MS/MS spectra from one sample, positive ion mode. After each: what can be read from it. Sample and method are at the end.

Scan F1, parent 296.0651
major (over 25%) | 116.0715 [C5H10NO2+]
moderate (5 to 25%) | 81.0360, 84.0480, 86.0615, 87.0428, 96.0442 [C5H6NO+], 104.0729, 116.1090, 117.0750, 118.0856 [C5H12NO2+], 130.0475, 138.0537, 148.0823, 237.0002
minor (up to 5%) | 93.0553 [C3H9O3+], 104.0941, 110.0685, 130.0871 [C6H12NO2+], 131.0508, 140.1347
Call: [M+K]+ of C8H20NO6P; best candidate, uncertain: Glycero-3-phosphocholine, C[N+](C)(C)CCOP(=O)([O-])OCC(O)CO. A better scan would help confirm this. (p = 0.69). Retention 0.3 min.
Candidates for C8H20NO6P [M+K]+, with the chance of each: Glycero-3-phosphocholine, C[N+](C)(C)CCOP(=O)([O-])OCC(O)CO 69%; other 31%

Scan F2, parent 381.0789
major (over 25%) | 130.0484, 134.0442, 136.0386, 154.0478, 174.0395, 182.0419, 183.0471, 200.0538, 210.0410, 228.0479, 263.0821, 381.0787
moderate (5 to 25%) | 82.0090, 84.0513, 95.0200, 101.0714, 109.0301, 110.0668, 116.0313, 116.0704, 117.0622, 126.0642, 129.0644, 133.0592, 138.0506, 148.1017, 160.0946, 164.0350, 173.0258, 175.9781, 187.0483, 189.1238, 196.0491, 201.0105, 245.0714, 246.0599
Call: Fragments with one fitting formula: 116.0704 C5H10NO2+, 101.0714 C4H9N2O+. Retention 0.3 min.

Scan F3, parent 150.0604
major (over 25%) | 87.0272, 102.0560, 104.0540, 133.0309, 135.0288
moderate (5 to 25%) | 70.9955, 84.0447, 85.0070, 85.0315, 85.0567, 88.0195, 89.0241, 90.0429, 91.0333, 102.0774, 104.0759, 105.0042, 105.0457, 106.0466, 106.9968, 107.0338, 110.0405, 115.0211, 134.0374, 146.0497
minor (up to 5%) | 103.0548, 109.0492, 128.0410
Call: Mass differences fit CH2O2 to 104.0540. Fragments with one fitting formula: 102.0560 C4H8NO2+. Retention 0.4 min.

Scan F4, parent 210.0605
major (over 25%) | 111.0077 [C5H3O3+], 129.0178 [C5H5O4+], 139.0017
moderate (5 to 25%) | 87.0076 [C3H3O3+], 112.0131, 115.0040, 128.0500, 140.0045, 157.0151
minor (up to 5%) | 90.0552, 110.0269, 147.0260
Call: Likely Citric acid, O=C(O)CC(O)(CC(=O)O)C(=O)O (C6H8O7, [M+NH4]+). Class: Carboxylic acids and derivatives. (p = 0.78). Retention 0.5 min.
Candidates for C6H8O7 [M+NH4]+, with the chance of each: Citric acid, O=C(O)CC(O)(CC(=O)O)C(=O)O 78%; other 22%

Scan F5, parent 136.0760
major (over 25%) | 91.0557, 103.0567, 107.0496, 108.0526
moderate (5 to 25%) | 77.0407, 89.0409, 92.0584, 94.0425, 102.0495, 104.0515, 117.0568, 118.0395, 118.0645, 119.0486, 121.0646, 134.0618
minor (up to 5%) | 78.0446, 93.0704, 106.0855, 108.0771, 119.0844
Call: Ion formula C8H10NO+; adduct and structure open. A better scan would help confirm this. Retention 0.6 min.

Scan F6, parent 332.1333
major (over 25%) | 108.0816 [C7H10N+], 136.0621, 152.0702 [C8H10NO2+]
moderate (5 to 25%) | 124.0759 [C7H10NO+], 134.0601 [C8H8NO+], 153.0725, 314.1231 [C14H20NO7+], 332.1332 [precursor]
minor (up to 5%) | 106.0655 [C7H8N+], 123.0675, 170.0822 [C8H12NO3+]
Call: [M+H]+ of C14H21NO8; a weak lead is Pyridoxine + O-Hex, Cc1ncc(COC2OC(CO)C(O)C(O)C2O)c(CO)c1O or something close to it. Class: Pyridines and derivatives. (p = 0.66). Retention 0.6 min.
Candidates for C14H21NO8 [M+H]+, with the chance of each: Pyridoxine + O-Hex, Cc1ncc(COC2OC(CO)C(O)C(O)C2O)c(CO)c1O 24%; Cc1ncc(COCC2OC(O)C(O)C(O)C2O)c(CO)c1O 6%; Cc1ncc(COC2(CO)OC(CO)C(O)C2O)c(CO)c1O 4%; other 66%

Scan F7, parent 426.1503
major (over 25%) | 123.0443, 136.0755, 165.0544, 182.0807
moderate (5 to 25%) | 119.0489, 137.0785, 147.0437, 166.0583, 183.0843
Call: Candidate ion formulas, none certain: C18H24N3O9+ (score 0.25, explains 92%). Retention 0.7 min.

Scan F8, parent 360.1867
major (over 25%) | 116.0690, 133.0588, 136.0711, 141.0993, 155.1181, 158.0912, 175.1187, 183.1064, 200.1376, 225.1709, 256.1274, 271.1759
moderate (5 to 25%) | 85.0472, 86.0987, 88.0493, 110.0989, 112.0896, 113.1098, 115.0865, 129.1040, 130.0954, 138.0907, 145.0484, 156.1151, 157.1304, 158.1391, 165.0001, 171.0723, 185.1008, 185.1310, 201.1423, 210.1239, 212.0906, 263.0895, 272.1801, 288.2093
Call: Fragments with one fitting formula: 158.1391 C6H16N5+, 115.0865 C5H11N2O+. Retention 0.9 min.

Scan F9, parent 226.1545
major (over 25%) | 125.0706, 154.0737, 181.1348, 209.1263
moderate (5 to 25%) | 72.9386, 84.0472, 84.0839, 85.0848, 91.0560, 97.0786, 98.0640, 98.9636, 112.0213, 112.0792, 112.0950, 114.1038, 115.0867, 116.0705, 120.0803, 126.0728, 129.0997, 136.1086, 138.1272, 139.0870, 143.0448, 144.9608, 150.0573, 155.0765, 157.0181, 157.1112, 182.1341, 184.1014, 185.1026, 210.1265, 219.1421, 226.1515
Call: Best ion formula, uncertain: C11H20N3O2+. Retention 1.0 min.

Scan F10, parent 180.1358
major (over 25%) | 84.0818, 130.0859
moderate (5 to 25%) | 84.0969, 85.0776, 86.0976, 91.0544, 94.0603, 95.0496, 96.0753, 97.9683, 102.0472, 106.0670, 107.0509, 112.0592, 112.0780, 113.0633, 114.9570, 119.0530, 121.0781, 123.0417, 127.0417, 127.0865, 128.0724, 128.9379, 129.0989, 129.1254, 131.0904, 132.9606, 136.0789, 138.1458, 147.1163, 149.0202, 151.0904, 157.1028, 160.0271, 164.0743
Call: Fragments with one fitting formula: 86.0976 C5H12N+, 84.0818 C5H10N+. Retention 1.0 min.

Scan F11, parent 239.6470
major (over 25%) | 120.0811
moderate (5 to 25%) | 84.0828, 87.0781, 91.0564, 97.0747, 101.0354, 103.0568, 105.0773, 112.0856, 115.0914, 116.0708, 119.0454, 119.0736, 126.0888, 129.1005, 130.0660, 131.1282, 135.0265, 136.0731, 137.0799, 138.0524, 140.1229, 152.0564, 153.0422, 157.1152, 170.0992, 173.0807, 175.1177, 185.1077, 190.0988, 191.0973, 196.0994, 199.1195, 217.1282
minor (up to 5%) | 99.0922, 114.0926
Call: Not annotated. Retention 1.1 min.

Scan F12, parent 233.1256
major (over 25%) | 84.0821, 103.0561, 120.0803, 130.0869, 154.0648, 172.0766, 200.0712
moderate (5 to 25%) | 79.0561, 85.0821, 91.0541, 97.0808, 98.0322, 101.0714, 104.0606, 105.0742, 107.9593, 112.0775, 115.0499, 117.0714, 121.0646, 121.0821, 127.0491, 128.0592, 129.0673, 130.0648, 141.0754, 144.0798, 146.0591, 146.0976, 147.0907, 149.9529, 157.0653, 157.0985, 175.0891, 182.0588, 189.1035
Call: Fragments with one fitting formula: 115.0499 C4H7N2O2+, 101.0714 C4H9N2O+, 91.0541 C7H7+, 84.0821 C5H10N+. Retention 1.1 min.

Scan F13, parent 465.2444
major (over 25%) | 120.0799, 127.0502 [C5H7N2O2+], 129.1019, 130.0845, 147.1111, 172.0716 [C6H10N3O3+], 294.1808 [C15H24N3O3+], 465.2460 [precursor]
moderate (5 to 25%) | 84.0833, 84.1019, 85.0894, 99.0665, 112.0508 [C4H6N3O+], 121.0828, 130.0626, 138.0191 [C6H4NO3+], 144.0748, 151.0583, 155.0469 [C9H5N3+•], 168.0881, 175.0929, 199.1038 [C4H15N4O5+], 203.0615, 217.0963 [C12H13N2O2+], 234.1244 [C12H16N3O2+], 259.1469, 262.1146 [C8H16N5O5+], 274.1153 [C9H16N5O5+], 296.1794, 301.1524, 302.1607, 319.1423, 373.1934, 374.1681, 391.1933, 430.1913
Call: Ion C21H33N6O6+, likely [M+H]+ of C21H32N6O6; structure open. Class: Polypeptides. A better scan would help confirm this. (p = 0.86). Retention 1.1 min.
Candidates for C21H32N6O6 [M+H]+, with the chance of each: NCCCCC(NC(=O)C(Cc1ccccc1)NC(=O)C(CC(N)=O)NC(=O)CN)C(=O)O (in silico) 17%; other 83%

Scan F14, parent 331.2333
major (over 25%) | 84.0827, 129.1022, 201.1230 [C9H17N2O3+], 218.1496 [C9H20N3O3+]
moderate (5 to 25%) | 86.0984, 130.0501 [C5H8NO3+], 130.1039, 147.1117 [C6H15N2O2+], 219.1507
minor (up to 5%) | 85.0851, 184.0976 [C9H14NO3+], 202.1254
Call: [M+H]+ of C15H30N4O4; a weak lead is Lys-Leu-Ala, CC(C)CC(NC(=O)C(N)CCCCN)C(=O)NC(C)C(=O)O or something close to it. (p = 0.51). Retention 1.1 min.

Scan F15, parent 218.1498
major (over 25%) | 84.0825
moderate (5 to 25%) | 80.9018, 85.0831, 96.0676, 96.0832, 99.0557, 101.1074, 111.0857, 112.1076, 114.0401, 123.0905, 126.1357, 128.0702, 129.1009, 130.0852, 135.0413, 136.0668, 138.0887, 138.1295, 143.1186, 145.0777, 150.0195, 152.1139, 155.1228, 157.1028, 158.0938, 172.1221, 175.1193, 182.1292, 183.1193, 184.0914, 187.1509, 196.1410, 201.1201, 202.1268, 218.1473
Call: Ion formula C9H20N3O3+; adduct and structure open. A better scan would help confirm this. Some main peaks are unassigned, so the spectrum may be mixed. Retention 1.1 min.

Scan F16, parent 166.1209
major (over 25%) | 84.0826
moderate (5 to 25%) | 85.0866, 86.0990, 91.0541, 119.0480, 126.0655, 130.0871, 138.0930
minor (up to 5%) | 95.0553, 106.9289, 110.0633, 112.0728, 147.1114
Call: Fragments with one fitting formula: 91.0541 C7H7+. Retention 1.1 min.

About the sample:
Species: Solanum tuberosum
Acquired on: maXis Impact
Preparation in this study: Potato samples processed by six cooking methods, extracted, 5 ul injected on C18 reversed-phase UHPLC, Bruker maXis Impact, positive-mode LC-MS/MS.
Run details: treatment: Baked; flesh color: Red; strain: All Red; material: potato tuber; method: C18 reversed-phase, positive polarity, maXis Impact
Study: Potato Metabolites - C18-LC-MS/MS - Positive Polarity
Keywords: Potato metabolites
